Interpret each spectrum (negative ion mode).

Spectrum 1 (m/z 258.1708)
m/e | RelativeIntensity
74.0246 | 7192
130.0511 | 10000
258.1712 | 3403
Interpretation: Likely formula C13H25NO4 ([M-H]-, ion C13H24NO4-). Estimated probability 0.99.
Peaks: 74.0246: C2H4NO2- (C11H20O2 lost); 130.0511: C5H8NO3- (C8H16O lost); 258.1712: precursor

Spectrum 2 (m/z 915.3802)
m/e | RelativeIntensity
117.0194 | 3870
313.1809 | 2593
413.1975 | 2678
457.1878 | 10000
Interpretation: Ion formula probably C50H59O16-. Estimated probability 0.84.
Peaks: 117.0194: C4H5O4-; 313.1809: C20H25O3-; 413.1975: C24H29O6-; 457.1878: C25H29O8-

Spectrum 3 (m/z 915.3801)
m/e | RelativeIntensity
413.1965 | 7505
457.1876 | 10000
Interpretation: Ion formula probably C50H59O16-. Estimated probability 0.83.
Peaks: 413.1965: C24H29O6-; 457.1876: C25H29O8-

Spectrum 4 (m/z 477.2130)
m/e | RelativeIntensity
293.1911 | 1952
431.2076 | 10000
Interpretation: Ion formula C25H33O9-; adduct and structure open. Estimated probability 0.99.
Peaks: 293.1911: C21H25O- (C4H8O8 lost); 431.2076: C24H31O7- (CH2O2 lost)

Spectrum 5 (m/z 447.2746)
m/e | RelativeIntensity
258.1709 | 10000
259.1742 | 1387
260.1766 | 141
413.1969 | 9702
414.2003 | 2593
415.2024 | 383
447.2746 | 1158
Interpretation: Ion formula probably C26H39O6-. A better scan would help confirm this. Much of the strong signal is not assigned to this ion.

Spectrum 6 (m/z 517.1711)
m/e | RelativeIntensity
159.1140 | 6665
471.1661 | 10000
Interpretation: Ion formula probably C26H29O11-. A better scan would help confirm this. Estimated probability 0.83.
Peaks: 471.1661: C25H27O9- (CH2O2 lost)

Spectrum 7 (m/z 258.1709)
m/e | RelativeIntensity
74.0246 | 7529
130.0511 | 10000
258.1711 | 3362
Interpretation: Likely formula C13H25NO4 ([M-H]-, ion C13H24NO4-). Likely class: Carboxylic acids and derivatives. Estimated probability 0.99.
Peaks: 74.0246: C2H4NO2- (C11H20O2 lost); 130.0511: C5H8NO3- (C8H16O lost); 258.1711: precursor

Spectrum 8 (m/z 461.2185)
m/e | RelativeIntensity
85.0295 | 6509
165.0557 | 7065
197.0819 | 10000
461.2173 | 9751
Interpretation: Ion formula probably C25H33O8-. Another ion of the same compound would help confirm this. Estimated probability 0.71.
Peaks: 85.0295: C4H5O2-; 165.0557: C9H9O3-; 197.0819: C10H13O4-; 461.2173: precursor

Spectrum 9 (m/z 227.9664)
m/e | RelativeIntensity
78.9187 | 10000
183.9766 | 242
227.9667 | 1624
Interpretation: Likely formula C8H8BrNO2 ([M-H]-, ion C8H7BrNO2-). Estimated probability 0.99.
Peaks: 78.9187: Br- (C8H7NO2 lost); 227.9667: precursor

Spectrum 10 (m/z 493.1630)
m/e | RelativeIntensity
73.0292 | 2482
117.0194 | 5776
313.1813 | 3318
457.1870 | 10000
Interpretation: Ion formula probably C25H30ClO8-. Estimated probability 0.65.
Chance of each structure for C25H30O8 [M+Cl]-: 0.15 CC12C=CC(=O)C=C1CCC1C2C(=O)CC2(C)C1CCC2(O)C(=O)COC(=O)CCC(=O)O; 0.85 other
Peaks: 73.0292: C3H5O2-; 117.0194: C4H5O4-; 313.1813: C20H25O3- (C5H5ClO5 lost); 457.1870: C25H29O8- (HCl lost)

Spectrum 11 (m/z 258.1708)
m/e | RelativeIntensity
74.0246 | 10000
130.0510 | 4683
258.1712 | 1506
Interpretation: Likely formula C13H25NO4 ([M-H]-, ion C13H24NO4-). Estimated probability 0.99.
Chance of each structure for C13H25NO4 [M-H]-: 0.11 3-hydroxyundecanoyl glycine, CCCCCCCCC(O)CC(=O)NCC(=O)O (in silico); 0.89 other
Peaks: 74.0246: C2H4NO2- (C11H20O2 lost); 130.0510: C5H8NO3- (C8H16O lost); 258.1712: precursor

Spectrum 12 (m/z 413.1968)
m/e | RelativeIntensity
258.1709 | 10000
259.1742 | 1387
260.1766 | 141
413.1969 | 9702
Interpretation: Ion formula C24H29O6-; adduct and structure open. A better scan would help confirm this. Much of the strong signal is not assigned to this ion.

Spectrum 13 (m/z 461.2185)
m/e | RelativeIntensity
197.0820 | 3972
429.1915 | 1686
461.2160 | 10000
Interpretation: Ion formula probably C25H33O8-. Estimated probability 0.61.
Peaks: 197.0820: C10H13O4-; 429.1915: C24H29O7- (CH4O lost); 461.2160: precursor

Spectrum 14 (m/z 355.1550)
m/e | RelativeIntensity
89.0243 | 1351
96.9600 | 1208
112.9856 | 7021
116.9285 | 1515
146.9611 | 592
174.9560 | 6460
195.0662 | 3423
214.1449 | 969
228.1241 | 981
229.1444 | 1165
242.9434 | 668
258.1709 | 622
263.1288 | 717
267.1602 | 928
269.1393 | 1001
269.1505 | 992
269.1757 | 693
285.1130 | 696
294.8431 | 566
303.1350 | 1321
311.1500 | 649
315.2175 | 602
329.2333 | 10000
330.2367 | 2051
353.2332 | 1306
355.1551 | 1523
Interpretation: Reads as metal adduct ion. Estimated probability 0.55.

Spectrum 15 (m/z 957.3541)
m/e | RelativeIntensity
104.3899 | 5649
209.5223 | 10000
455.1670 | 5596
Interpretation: Ion formula C51H57O18-; adduct and structure open. Another ion of the same compound would help confirm this. Much of the strong signal is not assigned to this ion.

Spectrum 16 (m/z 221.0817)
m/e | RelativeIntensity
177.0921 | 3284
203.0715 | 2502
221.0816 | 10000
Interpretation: Likely formula C12H14O4 ([M-H]-, ion C12H13O4-). Estimated probability 0.99.
Peaks: 177.0921: C11H13O2- (CO2 lost); 203.0715: C12H11O3- (H2O lost); 221.0816: precursor

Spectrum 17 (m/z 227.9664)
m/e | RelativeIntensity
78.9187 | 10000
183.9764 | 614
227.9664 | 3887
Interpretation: Likely formula C8H8BrNO2 ([M-H]-, ion C8H7BrNO2-). Estimated probability 0.99.
Peaks: 78.9187: Br- (C8H7NO2 lost); 183.9764: C7H7BrN- (CO2 lost); 227.9664: precursor

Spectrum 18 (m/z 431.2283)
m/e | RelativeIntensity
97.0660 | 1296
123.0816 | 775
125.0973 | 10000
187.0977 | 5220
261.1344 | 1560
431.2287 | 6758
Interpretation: Ion formula probably C21H35O9-.
Peaks: 97.0660: C6H9O-; 123.0816: C8H11O-; 125.0973: C8H13O-; 187.0977: C9H15O4-; 261.1344: C12H21O6- (C9H14O3 lost); 431.2287: precursor

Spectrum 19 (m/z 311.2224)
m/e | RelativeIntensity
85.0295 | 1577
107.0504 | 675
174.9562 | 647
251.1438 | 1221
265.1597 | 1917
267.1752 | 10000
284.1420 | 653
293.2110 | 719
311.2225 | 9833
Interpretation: Low-mass fragments fit 107.0504 C7H7O-, 85.0295 C4H5O2-.
